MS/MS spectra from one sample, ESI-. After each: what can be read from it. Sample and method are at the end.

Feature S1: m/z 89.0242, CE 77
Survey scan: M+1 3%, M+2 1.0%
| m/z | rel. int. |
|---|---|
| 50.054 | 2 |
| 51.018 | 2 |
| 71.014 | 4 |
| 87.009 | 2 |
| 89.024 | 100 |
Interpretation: Tentatively Lactic acid, CC(O)C(=O)O (C3H6O3, [M-H]-). Retention 21.1 min.

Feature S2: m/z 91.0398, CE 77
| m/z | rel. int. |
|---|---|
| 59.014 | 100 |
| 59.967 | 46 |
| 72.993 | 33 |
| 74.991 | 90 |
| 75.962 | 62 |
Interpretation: Tentatively Glycerol, OCC(O)CO (C3H8O3, [M-H]-). The spectrum may be mixed. Retention 21.2 min.

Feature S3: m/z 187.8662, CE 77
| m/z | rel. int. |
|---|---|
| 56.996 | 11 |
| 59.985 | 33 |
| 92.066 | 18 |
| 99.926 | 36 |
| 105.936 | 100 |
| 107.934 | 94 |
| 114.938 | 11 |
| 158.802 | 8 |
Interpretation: Reads as inorganic or metal-containing ion. Retention 21.1 min.

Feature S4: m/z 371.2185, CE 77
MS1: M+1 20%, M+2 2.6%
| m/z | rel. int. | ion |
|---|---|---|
| 61.047 | 16 |  |
| 78.959 | 90 |  |
| 81.034 | 44 | C5H5O- |
| 83.050 | 100 | C5H7O- |
| 92.065 | 56 |  |
| 96.969 | 22 |  |
| 162.154 | 16 |  |
| 225.161 | 30 | C12H21N2O2- |
| 242.944 | 25 |  |
| 243.171 | 85 | C12H23N2O3- |
| 244.172 | 20 |  |
| 371.219 | 40 | C18H31N2O6- precursor |
Interpretation: Tentatively O=C(O)CCCCC(=O)NCCCCCCNC(=O)CCCCC(=O)O or a related isomer (C18H32N2O6, [M-H]-). Retention 21.1 min.
Possible structures for C18H32N2O6 [M-H]- (probability): 0.37 O=C(O)CCCCC(=O)NCCCCCCNC(=O)CCCCC(=O)O; 0.63 something else

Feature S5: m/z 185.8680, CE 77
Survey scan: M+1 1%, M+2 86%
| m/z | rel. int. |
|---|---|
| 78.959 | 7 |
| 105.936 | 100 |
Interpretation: Reads as inorganic or metal-containing ion. Retention 21.2 min.

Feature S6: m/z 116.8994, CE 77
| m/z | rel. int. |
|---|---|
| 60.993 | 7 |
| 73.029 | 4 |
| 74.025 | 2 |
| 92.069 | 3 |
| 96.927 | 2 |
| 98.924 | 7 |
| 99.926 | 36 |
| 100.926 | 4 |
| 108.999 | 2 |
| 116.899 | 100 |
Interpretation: Reads as inorganic or metal-containing ion. Retention 21.1 min.

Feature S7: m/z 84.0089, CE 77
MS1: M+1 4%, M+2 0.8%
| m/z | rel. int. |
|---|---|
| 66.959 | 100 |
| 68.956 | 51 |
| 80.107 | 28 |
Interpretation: Composition C3H2NO2-; not identified further. Retention 21.0 min.

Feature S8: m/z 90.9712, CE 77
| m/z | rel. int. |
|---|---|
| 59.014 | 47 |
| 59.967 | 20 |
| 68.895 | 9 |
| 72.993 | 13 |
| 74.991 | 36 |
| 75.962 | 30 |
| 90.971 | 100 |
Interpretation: Formula: undetermined. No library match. Retention 21.1 min.

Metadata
Mass spectrometer: Thermo Q Exactive Orbitrap
Study design: Ovarian cancer cell lines OVCAR-5 and CaOV3 and their carboplatin-resistant derivatives were compared by untargeted metabolomics to find features of chemoresistance. Media-only controls, extraction blanks and pooled QCs were also run.
Run details: run type: pooled QC; method: MS/MS negative mode; chromatography: HILIC; SeQuant ZIC-pHILIC (150 x 4.2 mm, 5 um); material: Cultured cells
Dataset: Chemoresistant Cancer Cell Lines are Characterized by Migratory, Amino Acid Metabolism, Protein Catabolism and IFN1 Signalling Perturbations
